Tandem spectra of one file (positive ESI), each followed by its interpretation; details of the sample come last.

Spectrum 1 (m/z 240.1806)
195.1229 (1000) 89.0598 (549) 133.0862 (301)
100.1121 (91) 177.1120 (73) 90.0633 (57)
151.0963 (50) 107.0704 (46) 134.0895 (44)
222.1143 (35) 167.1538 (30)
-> Likely 3,6,9,12-Tetraoxatetradecan-1-ol, CCOCCOCCOCCOCCO (C10H22O5, [M+NH4]+). Elutes at 41 s.
Structure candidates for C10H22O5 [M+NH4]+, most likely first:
  3,6,9,12-Tetraoxatetradecan-1-ol, CCOCCOCCOCCOCCO 0.72
  none of these 0.28
Peak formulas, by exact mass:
  89.0598: C4H9O2+
  107.0704: C4H11O3+ (*OCCOCCO)
  151.0963: C6H15O4+ (*OCCOCCOCCO)
  177.1120: C8H17O4+ (C2H9NO lost)
  195.1229: C8H19O5+ (C2H7N lost)

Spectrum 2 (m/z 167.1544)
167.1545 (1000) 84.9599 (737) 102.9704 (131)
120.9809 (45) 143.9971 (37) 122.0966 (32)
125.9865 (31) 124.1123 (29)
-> Best ion formula, uncertain: C10H19N2+. The call may need more than this one scan. Elutes at 414 s.

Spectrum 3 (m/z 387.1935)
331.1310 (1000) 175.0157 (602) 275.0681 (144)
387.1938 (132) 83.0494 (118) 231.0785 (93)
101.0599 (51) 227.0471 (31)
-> Mass differences fit C4H8 to 331.1310. Ranked ion formulas (unconfirmed): C19H32O6P+ (score 0.58, explains 100%); C24H28NaO3+ (score 0.08, explains 100%). If C19H32O6P+: fragments: 331.1310 C15H24O6P+, 275.0681 C11H16O6P+, 231.0785 C10H16O4P+, 175.0157 C6H8O4P+, 101.0599 C5H9O2+, 83.0494 C5H7O+. Elutes at 566 s.

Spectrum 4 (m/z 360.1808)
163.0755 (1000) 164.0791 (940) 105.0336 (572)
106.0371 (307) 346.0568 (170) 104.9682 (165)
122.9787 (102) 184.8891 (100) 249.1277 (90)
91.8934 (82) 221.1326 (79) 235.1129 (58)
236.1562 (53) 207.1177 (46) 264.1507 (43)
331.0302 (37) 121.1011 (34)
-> Best ion formula, uncertain: C20H26NO5+. The call may need more than this one scan. Much of the strong signal is not assigned to this ion. Elutes at 623 s.

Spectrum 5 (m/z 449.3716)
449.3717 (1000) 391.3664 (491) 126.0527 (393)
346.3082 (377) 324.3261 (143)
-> Tentatively carboxymethyl-dimethyl-[3-(octadecanoylamino)propyl]azanium, CCCCCCCCCCCCCCCCCC(=O)NCCC[N+](C)(C)CC(=O)[O-] or a related isomer (C25H50N2O3, [M+Na]+). Elutes at 626 s.
Structure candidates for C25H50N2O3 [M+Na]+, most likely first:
  carboxymethyl-dimethyl-[3-(octadecanoylamino)propyl]azanium, CCCCCCCCCCCCCCCCCC(=O)NCCC[N+](C)(C)CC(=O)[O-] 0.58
  none of these 0.42
Peak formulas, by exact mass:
  126.0527: C4H9NNaO2+
  324.3261: C21H42NO+
  346.3082: C21H41NNaO+
  391.3664: C23H48N2NaO+ (C2H2O2 lost)
  449.3717: precursor

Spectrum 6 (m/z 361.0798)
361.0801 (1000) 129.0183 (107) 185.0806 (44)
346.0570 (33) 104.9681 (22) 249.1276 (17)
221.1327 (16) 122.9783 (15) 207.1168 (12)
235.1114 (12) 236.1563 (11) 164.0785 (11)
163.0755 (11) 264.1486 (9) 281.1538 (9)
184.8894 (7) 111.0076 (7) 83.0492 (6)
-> Low-mass fragments fit 129.0183 C5H5O4+, 111.0076 C5H3O3+, 83.0492 C5H7O+. Ranked ion formulas (unconfirmed): C13H18N2O8P+ (score 0.15, explains 48%). Elutes at 629 s.

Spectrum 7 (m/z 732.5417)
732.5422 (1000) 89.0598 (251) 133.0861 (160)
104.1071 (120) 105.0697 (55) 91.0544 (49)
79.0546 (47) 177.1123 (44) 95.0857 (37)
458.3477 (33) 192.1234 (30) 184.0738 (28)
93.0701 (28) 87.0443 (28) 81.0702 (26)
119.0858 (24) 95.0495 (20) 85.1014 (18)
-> Low-mass fragments fit 133.0861 C6H13O3+, 119.0858 C9H11+, 105.0697 C8H9+, 104.1071 C5H14NO+, 95.0857 C7H11+, 95.0495 C6H7O+, 93.0701 C7H9+, 91.0544 C7H7+, 89.0598 C4H9O2+, 87.0443 C4H7O2+, 85.1014 C6H13+, 81.0702 C6H9+, 79.0546 C6H7+. Elutes at 635 s.

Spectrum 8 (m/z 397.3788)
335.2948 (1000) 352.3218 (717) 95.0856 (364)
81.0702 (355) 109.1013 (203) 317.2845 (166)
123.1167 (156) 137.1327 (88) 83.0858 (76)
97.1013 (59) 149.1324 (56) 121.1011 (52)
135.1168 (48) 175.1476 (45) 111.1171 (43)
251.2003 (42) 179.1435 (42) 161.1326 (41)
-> Mass differences fit C2H7N to 352.3218. Low-mass fragments fit 149.1324 C11H17+, 137.1327 C10H17+, 123.1167 C9H15+, 121.1011 C9H13+, 109.1013 C8H13+, 97.1013 C7H13+, 95.0856 C7H11+, 83.0858 C6H11+, 81.0702 C6H9+. Ranked ion formulas (unconfirmed): C24H49N2O2+ (score 0.18, explains 72%). Elutes at 653 s.

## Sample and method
Acquired on: Q Exactive
Method: Q Exactive
Run type: blank
Data set: 220420 PcuspJA EnvMetabOrbi
Repository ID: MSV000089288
